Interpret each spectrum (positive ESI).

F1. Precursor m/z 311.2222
strong (>30%): 275.201 [C18H27O2+ loss of 2 H2O] 293.212 [C18H29O3+ loss of H2O]
medium (5-30%): 97.099 107.088 125.095 [C8H13O+] 149.098 163.111 [C11H15O+] 189.111 [C9H17O4+] 195.141 209.150 276.200 277.208 291.198 292.197 294.175 294.216 295.230 309.207
Annotation: Likely formula C18H30O4 ([M+H]+, ion C18H31O4+). (p = 0.82). It comes off at 4.8 min.

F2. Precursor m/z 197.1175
strong (>30%): 179.108 [C11H15O2+ loss of H2O] 197.115 [precursor]
medium (5-30%): 97.053 133.100 [C10H13+ loss of CH2O2 + H2O] 161.095 [C11H13O+ loss of 2 H2O] 180.113
weak (<5%): 83.050 [C5H7O+] 91.061 95.080 95.092 105.066 109.098 119.077 134.106 135.117 [C10H15+ loss of CH2O3] 163.142 181.124 195.102
Annotation: [M+H]+ of C11H16O3; best candidate, uncertain: Loliolide, CC1(C)CC(O)CC2(C)OC(=O)C=C12. (p = 0.57). It comes off at 4.8 min.
Structure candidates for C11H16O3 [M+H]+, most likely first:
  Loliolide, CC1(C)CC(O)CC2(C)OC(=O)C=C12: 0.57
  CC1(C)CC(O)CC2(C)OC1=CC2=O: 0.06
  CC1(C)CC2CC(C)(C=O)C1(C=O)O2: 0.03
  something else: 0.34

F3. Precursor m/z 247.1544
strong (>30%): 89.024 [C3H5O3+] 145.085 [C7H13O3+] 173.081 [C8H13O4+ loss of C4H10O] 191.094 247.156 [precursor]
medium (5-30%): 95.019 117.015 124.080 135.030 [C4H7O5+] 145.064 [C10H9O+] 155.069 174.081 175.074 192.080 213.155 220.205
weak (<5%): 173.785 211.122
Annotation: Likely formula C12H22O5 ([M+H]+, ion C12H23O5+). This scan alone may not settle the call. (p = 0.92). It comes off at 4.8 min.
Structure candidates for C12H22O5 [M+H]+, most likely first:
  dibutyl (s)-malate, CCCCOC(=O)CC(O)C(=O)OCCCC: 0.17
  butyl 2-(2-butoxy-2-oxoethoxy)acetate, CCCCOC(=O)COCC(=O)OCCCC: 0.05
  something else: 0.78

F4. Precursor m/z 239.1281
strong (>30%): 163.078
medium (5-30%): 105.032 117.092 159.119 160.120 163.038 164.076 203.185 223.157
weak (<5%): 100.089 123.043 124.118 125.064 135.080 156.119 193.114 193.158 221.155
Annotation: The ion is C13H19O4+. This scan alone may not settle the call. Much of the strong signal is not assigned to this ion. It comes off at 4.8 min.

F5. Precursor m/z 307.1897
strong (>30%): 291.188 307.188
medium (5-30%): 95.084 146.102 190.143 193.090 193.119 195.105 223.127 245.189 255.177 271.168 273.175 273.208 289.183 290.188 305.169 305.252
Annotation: Ion formula probably C18H27O4+. This scan alone may not settle the call. It comes off at 4.8 min.

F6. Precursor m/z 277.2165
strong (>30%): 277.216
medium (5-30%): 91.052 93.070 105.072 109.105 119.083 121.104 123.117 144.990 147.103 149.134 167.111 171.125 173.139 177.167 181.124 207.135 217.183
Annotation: The ion is C18H29O2+. It comes off at 4.8 min.

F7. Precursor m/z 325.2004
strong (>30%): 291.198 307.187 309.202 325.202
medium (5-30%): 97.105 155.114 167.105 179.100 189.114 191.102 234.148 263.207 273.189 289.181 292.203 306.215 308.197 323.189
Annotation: Ion formula probably C18H29O5+. It comes off at 4.8 min.

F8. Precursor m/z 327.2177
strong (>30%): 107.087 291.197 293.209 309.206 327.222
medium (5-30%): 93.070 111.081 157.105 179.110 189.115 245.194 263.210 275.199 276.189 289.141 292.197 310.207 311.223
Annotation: Ion formula probably C18H31O5+. This scan alone may not settle the call. It comes off at 4.8 min.

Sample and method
Organism: Homo sapiens
Instrument: maXis
Clinical group: deceased
Material: skin swab
Treatment: decomposition of donor body outdoors
Extract: 80% methanol
Method: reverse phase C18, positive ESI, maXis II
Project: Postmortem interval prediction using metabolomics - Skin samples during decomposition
